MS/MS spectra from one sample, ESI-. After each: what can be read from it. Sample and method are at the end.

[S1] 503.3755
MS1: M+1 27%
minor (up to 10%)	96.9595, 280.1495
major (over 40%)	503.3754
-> Tentative composition C31H51O5-. A better scan would help confirm this. Elutes at 2.7 min. CE 35.

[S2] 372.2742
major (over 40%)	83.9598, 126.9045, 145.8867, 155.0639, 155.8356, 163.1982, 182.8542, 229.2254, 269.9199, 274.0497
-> Tentative composition C20H38NO5-. A better scan would help confirm this. Some main peaks are unassigned, so the spectrum may be mixed. The spectrum may be mixed. Elutes at 2.7 min. CE 35.

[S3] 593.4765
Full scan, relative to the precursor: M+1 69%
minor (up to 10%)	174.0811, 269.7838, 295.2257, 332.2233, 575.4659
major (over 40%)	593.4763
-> Tentative composition C36H65O6-. Elutes at 2.7 min. CE 35.

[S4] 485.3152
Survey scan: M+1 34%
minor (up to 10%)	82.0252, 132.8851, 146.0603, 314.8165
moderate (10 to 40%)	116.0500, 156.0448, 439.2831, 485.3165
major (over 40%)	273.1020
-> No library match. Candidate ion formulas, none certain: C32H41N2O2- 0.24. Elutes at 2.7 min. CE 35.

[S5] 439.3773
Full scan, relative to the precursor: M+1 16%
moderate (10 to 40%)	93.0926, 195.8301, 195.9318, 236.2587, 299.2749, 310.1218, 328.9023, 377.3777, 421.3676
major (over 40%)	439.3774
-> Tentative composition C27H51O4-. Elutes at 2.7 min. CE 35.

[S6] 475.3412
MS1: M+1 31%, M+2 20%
minor (up to 10%)	136.0639, 206.1464, 288.7036, 290.1075, 337.7834, 373.2043, 398.7595, 410.3766, 469.1592
moderate (10 to 40%)	137.0597 [C8H9O2-], 209.0445 [C10H9O5-]
major (over 40%)	165.0548 [C9H9O3-], 475.3412 [precursor]
-> Tentative composition C29H47O5-. Confidence 0.68. Elutes at 2.7 min. CE 35.

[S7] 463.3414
moderate (10 to 40%)	87.9341, 174.9557, 180.9501, 210.2054, 280.8308, 357.2671, 395.2761 [C23H39O5- (loss of C5H8)]
major (over 40%)	419.3516 [C27H47O3- (loss of CO2)]
-> Tentative composition C28H47O5-. A better scan would help confirm this. Confidence 0.85. The spectrum may be mixed. Elutes at 2.7 min. CE 35.
Structure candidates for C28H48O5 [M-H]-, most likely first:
  5-Thca, CC(C)CCCC(C)C1CCC2C3C(O)CC4(C(=O)O)CC(O)CCC4(C)C3CC(O)C12C: 0.07
  CC(CCC(C)C1CCC2C3C(O)CC4CC(O)CCC4(C)C3CC(O)C12C)C(C)C(=O)O: 0.04
  something else: 0.89

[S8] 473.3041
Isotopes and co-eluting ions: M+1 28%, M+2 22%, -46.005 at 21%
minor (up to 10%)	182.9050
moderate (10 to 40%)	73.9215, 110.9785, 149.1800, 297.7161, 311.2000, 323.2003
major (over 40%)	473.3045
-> Tentative composition C32H41O3-. A better scan would help confirm this. Elutes at 2.7 min. CE 35.

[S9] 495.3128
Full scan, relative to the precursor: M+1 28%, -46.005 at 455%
minor (up to 10%)	70.0827, 306.2191, 346.2763
moderate (10 to 40%)	229.0163 [C9H9O5S-]
major (over 40%)	495.3131 [precursor]
-> Ion formula C28H47O5S-; adduct and structure open. Likely class: Prenol lipids. A better scan would help confirm this. Confidence 0.91. Elutes at 2.7 min. CE 35.

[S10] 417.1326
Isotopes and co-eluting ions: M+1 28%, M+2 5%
minor (up to 10%)	194.0102, 194.9004, 204.9282, 228.7654, 243.9610, 269.0001, 346.0479, 359.0558 [C21H11O6- (loss of C4H10)], 385.1063 [C24H17O5- (loss of CH4O)], 401.1012 [C24H17O6- (loss of CH4)], 402.0786
moderate (10 to 40%)	360.0624, 387.0857 [C23H15O6- (loss of C2H6)], 402.1092
major (over 40%)	417.1325 [precursor]
-> Tentative composition C25H21O6-. Confidence 0.54. Elutes at 2.8 min. CE 35.
Structure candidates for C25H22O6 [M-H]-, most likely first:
  CC1(C)C=Cc2c(cc3oc4c(c(=O)c3c2O)CC2c3c-4ccc(O)c3OC2(C)C)O1 (in silico): 0.10
  something else: 0.90

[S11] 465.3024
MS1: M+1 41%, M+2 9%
minor (up to 10%)	89.0238, 111.0679, 174.1572, 250.1555, 260.8719, 403.3928, 421.4028
moderate (10 to 40%)	96.9594 [HO4S-]
major (over 40%)	465.3022 [precursor]
-> [M-H]- of C27H46O4S; a weak lead is cholesterol sulfate, CC(C)CCCC(C)C1CCC2C3CC=C4CC(OS(=O)(=O)O)CCC4(C)C3CCC12C or something close to it. Confidence 0.65. Elutes at 2.8 min. CE 35.
Structure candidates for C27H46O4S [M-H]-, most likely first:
  cholesterol sulfate, CC(C)CCCC(C)C1CCC2C3CC=C4CC(OS(=O)(=O)O)CCC4(C)C3CCC12C: 0.47
  something else: 0.53

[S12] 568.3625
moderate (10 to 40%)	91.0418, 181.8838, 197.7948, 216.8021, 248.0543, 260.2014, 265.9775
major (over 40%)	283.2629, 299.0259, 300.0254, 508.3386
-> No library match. No formula scored well. Mass differences fit C2H4O2 to 508.3386. The spectrum may be mixed. Elutes at 2.8 min. CE 35.

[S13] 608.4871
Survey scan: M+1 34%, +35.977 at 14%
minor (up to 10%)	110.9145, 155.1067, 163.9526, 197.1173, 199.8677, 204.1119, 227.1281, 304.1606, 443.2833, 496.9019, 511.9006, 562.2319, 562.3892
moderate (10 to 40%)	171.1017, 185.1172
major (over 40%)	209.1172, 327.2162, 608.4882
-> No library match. Candidate ion formulas, none certain: C36H66NO6- 0.70. Top candidate: [M-H]- of C36H67NO6. Under C36H66NO6-: fragment formulas: 327.2162 C18H31O5-, 227.1281 C12H19O4-, 209.1172 C12H17O3-, 197.1173 C11H17O3-, 185.1172 C10H17O3-, 171.1017 C9H15O3-, 155.1067 C9H15O2-. Elutes at 2.8 min. CE 35.

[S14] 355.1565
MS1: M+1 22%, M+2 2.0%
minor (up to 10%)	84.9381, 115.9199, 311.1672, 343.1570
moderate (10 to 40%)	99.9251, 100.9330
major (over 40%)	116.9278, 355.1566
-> Reads as iron adduct ion (FeC17H31O4-). Confidence 0.54. Elutes at 2.8 min. CE 35.

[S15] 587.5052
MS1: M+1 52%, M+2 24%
minor (up to 10%)	411.3837, 499.4169 [C33H55O3- (loss of C5H12O)]
major (over 40%)	255.2318 [C16H31O2-]
-> Tentative composition C38H67O4-. A better scan would help confirm this. Confidence 0.73. Elutes at 2.8 min. CE 35.

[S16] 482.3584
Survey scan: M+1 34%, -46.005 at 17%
minor (up to 10%)	91.8958, 324.8135, 392.7620, 400.0413, 412.2848, 436.2837, 436.3837, 438.2821, 471.2529
major (over 40%)	198.1238 [C9H16N3O2-], 436.3528 [C25H46N3O3- (loss of CH2O2)]
-> Tentative composition C26H48N3O5-. Confidence 0.62. Elutes at 2.8 min. CE 35.

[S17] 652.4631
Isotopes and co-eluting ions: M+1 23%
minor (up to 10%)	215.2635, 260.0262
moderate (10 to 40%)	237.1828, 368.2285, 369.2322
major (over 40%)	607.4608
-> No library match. Candidate ion formulas, none certain: C33H66NO11- 0.16. Elutes at 2.8 min. CE 35.

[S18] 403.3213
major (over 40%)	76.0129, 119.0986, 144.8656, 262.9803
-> Tentative composition C26H43O3-. This ion alone may not settle the call. Some main peaks are unassigned, so the spectrum may be mixed. The spectrum may be mixed. Elutes at 2.8 min. CE 35.

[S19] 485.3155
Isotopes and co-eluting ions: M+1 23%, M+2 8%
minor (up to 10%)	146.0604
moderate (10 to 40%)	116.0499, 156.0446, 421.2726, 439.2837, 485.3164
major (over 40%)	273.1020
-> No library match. Candidate ion formulas, none certain: C32H41N2O2- 0.36. Elutes at 2.8 min. CE 35.

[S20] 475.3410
minor (up to 10%)	70.9339, 71.9237, 71.9435, 118.1538, 136.0531, 137.0603 [C8H9O2-], 407.3865, 429.3365 [C28H45O3- (loss of CH2O2)], 457.1446
moderate (10 to 40%)	186.9284, 209.0444 [C10H9O5-], 221.8663
major (over 40%)	165.0548 [C9H9O3-], 475.3408 [precursor]
-> Tentative composition C29H47O5-. A better scan would help confirm this. Confidence 0.87. The spectrum may be mixed. Elutes at 2.8 min. CE 35.

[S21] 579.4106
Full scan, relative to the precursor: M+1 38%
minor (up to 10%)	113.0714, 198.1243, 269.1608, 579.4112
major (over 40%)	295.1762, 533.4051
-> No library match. Candidate ion formulas, none certain: C31H55N4O6- 0.26. Mass differences fit CH2O2 to 533.4051. Elutes at 2.9 min. CE 35.

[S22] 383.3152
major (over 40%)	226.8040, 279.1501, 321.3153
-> Tentative composition C23H43O4-. Elutes at 2.9 min. CE 35.

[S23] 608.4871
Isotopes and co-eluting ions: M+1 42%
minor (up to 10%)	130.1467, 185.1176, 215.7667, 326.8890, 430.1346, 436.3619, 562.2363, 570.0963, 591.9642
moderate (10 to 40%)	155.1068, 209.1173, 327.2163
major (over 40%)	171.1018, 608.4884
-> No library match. Candidate ion formulas, none certain: C36H66NO6- 0.67. Top candidate: [M-H]- of C36H67NO6. Under C36H66NO6-: fragments: 436.3619 C23H50NO6-, 327.2163 C18H31O5-, 209.1173 C12H17O3-, 185.1176 C10H17O3-, 171.1018 C9H15O3-, 155.1068 C9H15O2-. Elutes at 2.9 min. CE 35.

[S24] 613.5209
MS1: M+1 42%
major (over 40%)	281.2473 [C18H33O2-]
-> Tentative composition C40H69O4-. Confidence 0.85. Elutes at 2.9 min. CE 35.

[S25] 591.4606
moderate (10 to 40%)	81.9420, 113.0238 [C5H5O3-], 149.0602 [C9H9O2-], 155.1841, 224.9434, 295.2252 [C18H31O3-], 309.2052 [C18H29O4-], 311.2221 [C18H31O4-], 322.1452
major (over 40%)	591.4611 [precursor]
-> Ion formula C36H63O6-; adduct and structure open. Likely class: Fatty Acyls. A better scan would help confirm this. Confidence 0.98. Elutes at 2.9 min. CE 35.

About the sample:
Organism: Homo sapiens
Mass spectrometer: Obitrap ID-X Tribrid
Time: 834 days post-mortem
Clinical group: deceased body donor
Decomposition stage: Skeletonised
Material: tibial bone
Method: HILIC, negative ESI, metabolomics
Dataset: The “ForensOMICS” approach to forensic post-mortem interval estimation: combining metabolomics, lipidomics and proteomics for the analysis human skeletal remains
